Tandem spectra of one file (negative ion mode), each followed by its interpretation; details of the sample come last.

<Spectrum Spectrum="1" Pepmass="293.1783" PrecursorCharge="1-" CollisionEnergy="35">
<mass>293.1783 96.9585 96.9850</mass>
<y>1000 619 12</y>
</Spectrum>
The ion is C14H29O4S-. A better scan would help confirm this. Observed at 92 s.

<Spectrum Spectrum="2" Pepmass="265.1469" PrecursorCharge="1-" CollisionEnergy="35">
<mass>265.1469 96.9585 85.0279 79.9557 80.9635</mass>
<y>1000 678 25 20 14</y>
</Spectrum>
Ion formula probably C12H25O4S-. The call may need more than this one scan. Observed at 143 s.

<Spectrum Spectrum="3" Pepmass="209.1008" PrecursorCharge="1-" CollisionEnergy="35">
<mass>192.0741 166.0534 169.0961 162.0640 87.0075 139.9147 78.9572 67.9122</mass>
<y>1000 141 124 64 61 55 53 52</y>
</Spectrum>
Ion formula probably C7H14N4NaO2-. This ion alone may not settle the call. Observed at 824 s.

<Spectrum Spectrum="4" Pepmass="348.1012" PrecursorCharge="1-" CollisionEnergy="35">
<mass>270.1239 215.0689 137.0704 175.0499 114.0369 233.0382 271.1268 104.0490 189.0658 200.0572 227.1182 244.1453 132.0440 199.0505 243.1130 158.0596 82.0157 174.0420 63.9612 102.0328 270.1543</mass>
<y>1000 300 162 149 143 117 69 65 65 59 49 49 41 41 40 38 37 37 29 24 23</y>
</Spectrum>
Reads as multiply charged ion. This ion alone may not settle the call. Confidence 0.90. Observed at 120 s.

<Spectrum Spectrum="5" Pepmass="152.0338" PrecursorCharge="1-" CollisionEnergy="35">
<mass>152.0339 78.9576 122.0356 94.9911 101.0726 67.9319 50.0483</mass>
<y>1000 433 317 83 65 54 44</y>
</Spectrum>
Fragments with one fitting formula: 122.0356 C5H4N3O-. Observed at 1201 s.

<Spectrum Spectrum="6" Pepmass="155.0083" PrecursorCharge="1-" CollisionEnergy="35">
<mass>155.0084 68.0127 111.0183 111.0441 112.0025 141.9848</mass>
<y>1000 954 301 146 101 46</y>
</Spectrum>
Losses from the precursor: HNCO to 112.0025, CO2 to 111.0183. Observed at 426 s.

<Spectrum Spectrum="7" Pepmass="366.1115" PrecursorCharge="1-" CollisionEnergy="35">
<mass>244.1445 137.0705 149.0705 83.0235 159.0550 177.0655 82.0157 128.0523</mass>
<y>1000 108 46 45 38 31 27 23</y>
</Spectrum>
Ion C16H20N3O5S-, likely [M-H]- of C16H21N3O5S; structure open. Observed at 289 s.

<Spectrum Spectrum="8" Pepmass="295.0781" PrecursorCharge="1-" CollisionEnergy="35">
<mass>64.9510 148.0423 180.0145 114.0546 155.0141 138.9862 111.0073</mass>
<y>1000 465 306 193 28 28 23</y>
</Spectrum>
The ion is C10H19N2O4S2-. Some main peaks are unassigned, so the spectrum may be mixed. Observed at 342 s.

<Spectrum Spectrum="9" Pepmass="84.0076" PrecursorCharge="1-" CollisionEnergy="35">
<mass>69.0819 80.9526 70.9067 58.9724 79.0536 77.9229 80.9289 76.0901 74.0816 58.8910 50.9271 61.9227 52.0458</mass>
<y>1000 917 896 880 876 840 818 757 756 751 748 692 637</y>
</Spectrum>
Reads as inorganic or metal-containing ion. Confidence 0.65. Observed at 1400 s.

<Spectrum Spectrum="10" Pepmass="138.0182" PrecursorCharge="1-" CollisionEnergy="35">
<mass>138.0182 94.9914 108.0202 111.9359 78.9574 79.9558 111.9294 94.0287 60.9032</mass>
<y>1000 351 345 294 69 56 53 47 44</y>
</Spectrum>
Losses from the precursor: CO2 to 94.0287. Fragments with one fitting formula: 108.0202 C4H2N3O-. Observed at 995 s.

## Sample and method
Organism or sample type: Mus musculus
Instrument: Thermo Q Exactive Orbitrap
Study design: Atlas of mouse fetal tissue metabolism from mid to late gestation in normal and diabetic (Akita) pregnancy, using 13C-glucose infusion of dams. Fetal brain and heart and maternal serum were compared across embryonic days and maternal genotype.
Treatment: 13C-glucose infusion of dam for 3 hours
Material: fetal heart
Time: embryonic day 12
Health: diabetic pregnancy (hyperglycemic)
Genotype: Akita diabetic dam
Project: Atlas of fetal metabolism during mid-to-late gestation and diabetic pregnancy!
